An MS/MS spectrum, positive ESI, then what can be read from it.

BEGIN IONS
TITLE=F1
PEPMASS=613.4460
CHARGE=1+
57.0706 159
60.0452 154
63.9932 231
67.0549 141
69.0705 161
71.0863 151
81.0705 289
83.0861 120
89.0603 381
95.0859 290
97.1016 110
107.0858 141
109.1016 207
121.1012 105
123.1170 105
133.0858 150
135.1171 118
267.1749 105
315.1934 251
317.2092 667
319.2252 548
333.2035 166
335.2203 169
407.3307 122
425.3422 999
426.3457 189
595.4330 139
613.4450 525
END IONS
Low-mass fragments fit 135.1171 C10H15+, 123.1170 C9H15+, 121.1012 C9H13+, 109.1016 C8H13+, 107.0858 C8H11+, 97.1016 C7H13+, 95.0859 C7H11+, 89.0603 C4H9O2+, 83.0861 C6H11+, 81.0705 C6H9+, 71.0863 C5H11+, 69.0705 C5H9+, 67.0549 C5H7+, 60.0452 C2H6NO+, 57.0706 C4H9+. Often a marker: 89.0603 (polyethylene glycol unit); isomers are possible. Formula: undetermined. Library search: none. Elutes at 8.0 min.

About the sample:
Organism: Euphorbiaceae
Mass spectrometer: Q-Exactive Plus
Preparation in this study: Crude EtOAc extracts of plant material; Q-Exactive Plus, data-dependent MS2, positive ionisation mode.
Setting: New Caledonia
Extract: ethyl acetate
Method: Q-Exactive Plus, ddMS2, positive mode
Material: plant crude extract
Dataset: New Caledonian Euphorbiaceae part1
